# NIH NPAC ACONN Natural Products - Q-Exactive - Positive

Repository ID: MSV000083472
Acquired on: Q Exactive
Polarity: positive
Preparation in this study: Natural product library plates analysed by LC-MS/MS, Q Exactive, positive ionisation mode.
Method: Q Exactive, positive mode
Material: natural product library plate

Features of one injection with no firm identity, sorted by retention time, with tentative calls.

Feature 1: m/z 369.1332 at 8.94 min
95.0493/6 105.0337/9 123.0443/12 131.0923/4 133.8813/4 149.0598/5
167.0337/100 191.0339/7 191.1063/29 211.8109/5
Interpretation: Tentative composition C21H21O6+.
Peaks:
- 95.0493 C6H7O+
- 105.0337 C7H5O+
- 123.0443 C7H7O2+
- 149.0598 C9H9O2+
- 167.0337 C8H7O4+
- 191.0339 C10H7O4+
- 191.1063 C12H15O2+

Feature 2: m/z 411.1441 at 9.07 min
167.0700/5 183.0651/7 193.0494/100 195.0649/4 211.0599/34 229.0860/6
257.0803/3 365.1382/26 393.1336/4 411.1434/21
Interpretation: [M+H]+ of C23H22O7; best candidate, uncertain: Tephrosin, COc1cc2c(cc1OC)C1(O)C(=O)c3ccc4c(c3OC1CO2)C=CC(C)(C)O4.
Structure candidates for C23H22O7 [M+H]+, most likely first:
- Tephrosin, COc1cc2c(cc1OC)C1(O)C(=O)c3ccc4c(c3OC1CO2)C=CC(C)(C)O4, p=55%
- [IIN-based: Match], C=C(C)C1Cc2c(ccc3c2OC2COc4cc(OC)c(OC)cc4C2(O)C3=O)O1, p=19%
- COc1cc2c(cc1OC)C1(O)C(=O)c3ccc4c(c3OC1CO2)C(C)(C)C=CO4, p=10%
- Sarcolobine, COc1cc2c(cc1OC)C1(O)C(=O)c3ccc4c(c3OC1CO2)C1C(O4)C1(C)C, p=9%
- other, p=7%
Peaks:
- 167.0700 C9H11O3+
- 183.0651 C9H11O4+
- 193.0494 C10H9O4+
- 211.0599 C10H11O5+
- 229.0860 C14H13O3+
- 365.1382 C22H21O5+ (loss of CH2O2)
- 393.1336 C23H21O6+ (loss of H2O)
- 411.1434 C23H23O7+ (precursor)

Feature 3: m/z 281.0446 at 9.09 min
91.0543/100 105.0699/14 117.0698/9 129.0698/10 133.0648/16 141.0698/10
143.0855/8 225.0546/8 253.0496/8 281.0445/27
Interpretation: Formula candidates: C16H9O5+ (score 0.69, explains 67%). If right, neutral C16H8O5, [M+H]+. If C16H9O5+: main product ions: 253.0496 C15H9O4+, 225.0546 C14H9O3+. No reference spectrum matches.

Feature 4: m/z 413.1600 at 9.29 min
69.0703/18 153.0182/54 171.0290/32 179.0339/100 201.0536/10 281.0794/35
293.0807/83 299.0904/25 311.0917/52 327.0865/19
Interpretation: Tentative composition C23H25O7+.
Peaks:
- 69.0703 C5H9+
- 153.0182 C7H5O4+
- 171.0290 C7H7O5+
- 179.0339 C9H7O4+
- 201.0536 C12H9O3+
- 293.0807 C18H13O4+
- 299.0904 C17H15O5+
- 311.0917 C18H15O5+
- 327.0865 C18H15O6+ (loss of C5H10O)

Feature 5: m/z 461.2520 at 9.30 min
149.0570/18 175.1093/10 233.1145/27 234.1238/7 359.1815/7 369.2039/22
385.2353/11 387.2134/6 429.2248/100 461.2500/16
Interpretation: Neutral losses: CH4O to 429.2248. Formula candidates: C24H38NaO7+ (score 0.27, explains 84%). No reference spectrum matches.

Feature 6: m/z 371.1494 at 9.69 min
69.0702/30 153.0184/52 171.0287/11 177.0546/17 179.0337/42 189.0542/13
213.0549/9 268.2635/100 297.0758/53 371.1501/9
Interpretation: The ion is C21H23O6+.
Peaks:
- 69.0702 C5H9+
- 153.0184 C7H5O4+
- 171.0287 C7H7O5+
- 177.0546 C10H9O3+
- 179.0337 C9H7O4+
- 189.0542 C11H9O3+
- 213.0549 C13H9O3+
- 297.0758 C17H13O5+ (loss of C4H10O)
- 371.1501 C21H23O6+ (precursor)

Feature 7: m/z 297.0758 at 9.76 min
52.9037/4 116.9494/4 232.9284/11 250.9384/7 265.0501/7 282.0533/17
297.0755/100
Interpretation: Tentative composition C17H13O5+.

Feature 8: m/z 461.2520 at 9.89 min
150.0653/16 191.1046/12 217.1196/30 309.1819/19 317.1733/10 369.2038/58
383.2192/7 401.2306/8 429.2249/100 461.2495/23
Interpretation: Tentative composition C24H38NaO7+.
Peaks:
- 191.1046 C10H16NaO2+
- 217.1196 C12H18NaO2+
- 309.1819 C19H26NaO2+
- 317.1733 C17H26NaO4+
- 369.2038 C21H30NaO4+ (loss of C3H8O3)
- 383.2192 C22H32NaO4+ (loss of C2H6O3)
- 401.2306 C22H34NaO5+ (loss of C2H4O2)
- 429.2249 C23H34NaO6+ (loss of CH4O)
- 461.2495 C24H38NaO7+ (precursor)

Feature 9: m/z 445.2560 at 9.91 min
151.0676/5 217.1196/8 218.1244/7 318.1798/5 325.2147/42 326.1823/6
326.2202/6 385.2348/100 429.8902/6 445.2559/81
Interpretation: Tentative composition C24H38NaO6+.
Structure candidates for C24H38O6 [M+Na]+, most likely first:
- C=C1CC2OC(C3C(C(C)C)CCC(C)(OC(C)=O)C23)C(C)(OC(C)=O)CCC1O, p=16%
- other, p=84%
Peaks:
- 217.1196 C12H18NaO2+
- 325.2147 C20H30NaO2+
- 385.2348 C22H34NaO4+ (loss of C2H4O2)
- 445.2559 C24H38NaO6+ (precursor)

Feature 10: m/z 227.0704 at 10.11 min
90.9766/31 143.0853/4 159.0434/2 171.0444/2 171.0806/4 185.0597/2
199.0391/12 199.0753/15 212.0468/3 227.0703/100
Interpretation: The ion is C14H11O3+.
Structure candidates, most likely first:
- 8-(2-hydroxypropan-2-yl)furo[2,3-h]chromen-2-one, CC(C)(O)c1cc2c(ccc3ccc(=O)oc32)o1 as [M+H-H2O]+, p=4%
- 9-prop-2-enylfuro[3,2-g]chromen-7-one, C=CCc1c2occc2cc2ccc(=O)oc12 as [M+H]+, p=4%
- Oroselone, C=C(C)c1cc2c(ccc3ccc(=O)oc32)o1 as [M+H]+, p=3%
- other, p=89%
Peaks:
- 143.0853 C11H11+ (loss of C3O3)
- 159.0434 C10H7O2+ (loss of C4H4O)
- 171.0444 C11H7O2+ (loss of C3H4O)
- 171.0806 C12H11O+ (loss of C2O2)
- 185.0597 C12H9O2+ (loss of C2H2O)
- 199.0391 C12H7O3+ (loss of C2H4)
- 199.0753 C13H11O2+ (loss of CO)
- 227.0703 C14H11O3+ (precursor)

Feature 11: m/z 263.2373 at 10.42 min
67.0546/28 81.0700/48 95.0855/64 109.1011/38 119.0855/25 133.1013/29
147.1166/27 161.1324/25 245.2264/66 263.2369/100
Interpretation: The ion is C18H31O+. Likely class: Fatty Acyls.
Peaks:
- 67.0546 C5H7+
- 81.0700 C6H9+
- 95.0855 C7H11+
- 109.1011 C8H13+
- 119.0855 C9H11+
- 133.1013 C10H13+
- 147.1166 C11H15+
- 161.1324 C12H17+
- 245.2264 C18H29+ (loss of H2O)
- 263.2369 C18H31O+ (precursor)

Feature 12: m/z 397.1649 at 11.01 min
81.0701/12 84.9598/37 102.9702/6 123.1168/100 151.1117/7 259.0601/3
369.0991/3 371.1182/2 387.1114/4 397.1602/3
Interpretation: Low-mass fragments fit 151.1117 C10H15O+, 123.1168 C9H15+, 81.0701 C6H9+. No formula scored well. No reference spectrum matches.

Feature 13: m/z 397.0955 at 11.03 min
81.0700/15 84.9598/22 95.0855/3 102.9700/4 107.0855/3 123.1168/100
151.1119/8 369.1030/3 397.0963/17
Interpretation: Low-mass fragments fit 151.1119 C10H15O+, 123.1168 C9H15+, 81.0700 C6H9+. No formula scored well. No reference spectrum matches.

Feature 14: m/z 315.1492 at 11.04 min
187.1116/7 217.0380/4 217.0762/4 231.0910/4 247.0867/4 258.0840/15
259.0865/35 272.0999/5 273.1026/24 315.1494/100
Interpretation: C21H19N2O+; most likely C21H18N2O as [M+H]+. No structure assigned.
Peaks:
- 187.1116 C13H15O+
- 217.0762 C15H9N2+ (loss of C6H10O)
- 231.0910 C16H11N2+ (loss of C5H8O)
- 247.0867 C16H11N2O+ (loss of C5H8)
- 259.0865 C17H11N2O+ (loss of C4H8)
- 273.1026 C18H13N2O+ (loss of C3H6)
- 315.1494 C21H19N2O+ (precursor)

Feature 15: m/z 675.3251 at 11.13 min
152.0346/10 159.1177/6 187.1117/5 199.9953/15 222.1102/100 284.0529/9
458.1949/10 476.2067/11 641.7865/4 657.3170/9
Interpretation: Tentative composition C36H48N2NaO9+.
Structure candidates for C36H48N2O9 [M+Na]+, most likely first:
- Hydroxymycotrienin B, COC1C=CC=CC=CCC(O)C(C)C(OC(=O)C(C)NC(=O)C2CCCCC2)C(C)=CCCC2=C(O)C(=CC(=O)C2=O)NC(=O)C1, p=13%
- COC1C=CC=CC=CCC(OC(=O)C(C)NC(=O)C2CCCCC2)C(C)C(O)C(C)=CCCC2=C(O)C(=CC(=O)C2=O)NC(=O)C1, p=7%
- other, p=80%
Peaks:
- 152.0346 C7H6NO3+
- 159.1177 C12H15+
- 187.1117 C13H15O+
- 222.1102 C10H17NNaO3+
- 284.0529 C13H11NNaO5+
- 476.2067 C28H30NO6+
- 657.3170 C36H46N2NaO8+ (loss of H2O)

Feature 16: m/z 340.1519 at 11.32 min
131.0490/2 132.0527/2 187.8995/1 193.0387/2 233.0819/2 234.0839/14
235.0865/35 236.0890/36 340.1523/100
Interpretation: Tentative composition C18H23NNaO4+.

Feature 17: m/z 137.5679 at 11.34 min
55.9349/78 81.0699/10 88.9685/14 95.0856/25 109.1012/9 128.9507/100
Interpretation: No formula scored well. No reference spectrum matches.

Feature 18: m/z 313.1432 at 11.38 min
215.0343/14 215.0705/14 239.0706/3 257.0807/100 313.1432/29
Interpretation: C19H21O4+; most likely C19H20O4 as [M+H]+. No structure assigned.
Peaks:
- 215.0343 C12H7O4+ (loss of C7H14)
- 215.0705 C13H11O3+ (loss of C6H10O)
- 257.0807 C15H13O4+ (loss of C4H8)
- 313.1432 C19H21O4+ (precursor)

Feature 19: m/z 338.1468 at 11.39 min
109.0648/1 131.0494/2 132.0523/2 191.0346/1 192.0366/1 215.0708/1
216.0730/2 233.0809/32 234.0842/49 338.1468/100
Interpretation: Tentative composition C21H21O4+. The selected precursor is its M+1 isotope peak.

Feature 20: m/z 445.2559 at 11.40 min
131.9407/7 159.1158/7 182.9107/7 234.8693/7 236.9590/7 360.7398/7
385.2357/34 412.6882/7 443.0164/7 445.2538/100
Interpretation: Tentative composition C24H38NaO6+.

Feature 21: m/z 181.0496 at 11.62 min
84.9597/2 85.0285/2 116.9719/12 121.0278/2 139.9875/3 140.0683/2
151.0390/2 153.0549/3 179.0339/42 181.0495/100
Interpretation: C9H9O4+; most likely C9H8O4 as [M+H]+. No structure assigned.

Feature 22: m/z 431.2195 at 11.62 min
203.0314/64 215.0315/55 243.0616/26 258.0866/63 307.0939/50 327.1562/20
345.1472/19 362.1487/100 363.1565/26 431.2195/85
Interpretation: Tentative composition C26H32NaO4+. This ion alone may not settle the call.
Peaks:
- 203.0314 C9H8NaO4+
- 215.0315 C10H8NaO4+
- 258.0866 C13H15NaO4+•
- 307.0939 C17H16NaO4+
- 327.1562 C18H24NaO4+
- 362.1487 C21H23NaO4+•
- 363.1565 C21H24NaO4+ (loss of C5H8)
- 431.2195 C26H32NaO4+ (precursor)

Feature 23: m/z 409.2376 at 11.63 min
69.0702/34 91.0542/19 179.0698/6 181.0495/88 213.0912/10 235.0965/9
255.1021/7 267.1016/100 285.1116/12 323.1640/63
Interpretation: Tentative composition C26H33O4+.
Structure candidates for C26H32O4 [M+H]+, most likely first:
- COc1cc(CCc2ccccc2)c(C(=O)O)c(O)c1CC=C(C)CCC=C(C)C, p=18%
- CC(C)=CCCC(C)=CCc1c(O)cc(CCCc2ccccc2)c(C(=O)O)c1O (in silico), p=3%
- other, p=79%
Peaks:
- 69.0702 C5H9+
- 91.0542 C7H7+
- 179.0698 C10H11O3+
- 181.0495 C9H9O4+
- 213.0912 C14H13O2+
- 235.0965 C13H15O4+
- 255.1021 C16H15O3+
- 267.1016 C17H15O3+
- 285.1116 C17H17O4+
- 323.1640 C21H23O3+ (loss of C5H10O)

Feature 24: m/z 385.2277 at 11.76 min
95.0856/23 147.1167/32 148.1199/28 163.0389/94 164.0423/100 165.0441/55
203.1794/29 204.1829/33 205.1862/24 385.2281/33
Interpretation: Low-mass fragments fit 147.1167 C11H15+, 95.0856 C7H11+. No formula scored well. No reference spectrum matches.

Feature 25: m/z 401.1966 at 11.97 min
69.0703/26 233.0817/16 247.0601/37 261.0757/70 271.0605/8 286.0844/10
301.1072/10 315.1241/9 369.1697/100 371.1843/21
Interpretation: Tentative composition C23H29O6+.
Peaks:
- 69.0703 C5H9+
- 233.0817 C13H13O4+
- 247.0601 C13H11O5+
- 261.0757 C14H13O5+
- 271.0605 C15H11O5+
- 286.0844 C16H14O5+•
- 301.1072 C17H17O5+
- 369.1697 C22H25O5+ (loss of CH4O)
- 371.1843 C22H27O5+ (loss of CH2O)

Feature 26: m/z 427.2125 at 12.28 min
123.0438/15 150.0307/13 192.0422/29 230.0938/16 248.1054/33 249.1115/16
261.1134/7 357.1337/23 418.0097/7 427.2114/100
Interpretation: Likely CCCCCc1cc2cc(O)cc(Oc3c(O)cc(O)cc3CCCCC)c2c(=O)o1 (C25H30O6, [M+H]+).
Structure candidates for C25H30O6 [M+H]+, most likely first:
- CCCCCc1cc2cc(O)cc(Oc3c(O)cc(O)cc3CCCCC)c2c(=O)o1, p=74%
- other, p=26%
Peaks:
- 123.0438 C7H7O2+
- 150.0307 C8H6O3+•
- 192.0422 C10H8O4+•
- 230.0938 C14H14O3+•
- 357.1337 C20H21O6+ (loss of C5H10)
- 427.2114 C25H31O6+ (precursor)

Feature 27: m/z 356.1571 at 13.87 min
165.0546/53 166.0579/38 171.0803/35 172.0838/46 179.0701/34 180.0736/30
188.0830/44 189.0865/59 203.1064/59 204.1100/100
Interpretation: No formula scored well. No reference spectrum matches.

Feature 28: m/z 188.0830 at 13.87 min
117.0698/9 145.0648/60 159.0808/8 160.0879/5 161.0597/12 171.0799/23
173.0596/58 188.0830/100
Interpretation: Reads as calcium adduct ion (CaC6H16N2O2+).

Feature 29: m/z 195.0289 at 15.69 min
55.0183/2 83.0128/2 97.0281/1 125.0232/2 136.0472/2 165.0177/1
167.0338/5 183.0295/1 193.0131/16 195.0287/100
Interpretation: The ion is C9H7O5+.

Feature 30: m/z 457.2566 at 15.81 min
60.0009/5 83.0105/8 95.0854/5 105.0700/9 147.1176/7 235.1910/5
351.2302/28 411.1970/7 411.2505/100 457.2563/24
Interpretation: C25H38NaO6+; most likely C25H38O6 as [M+Na]+. No structure assigned.
Structure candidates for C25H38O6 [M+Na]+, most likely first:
- CC12CCC3C(C(OC=O)CC4CC(OC=O)CCC43C)C1CCC2CCCC(=O)O, p=15%
- other, p=85%
Peaks:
- 83.0105 C2H4NaO2+
- 95.0854 C7H11+
- 105.0700 C8H9+
- 147.1176 C11H15+
- 235.1910 C12H27O4+
- 351.2302 C22H32NaO2+
- 411.2505 C24H36NaO4+ (loss of CH2O2)
- 457.2563 C25H38NaO6+ (precursor)
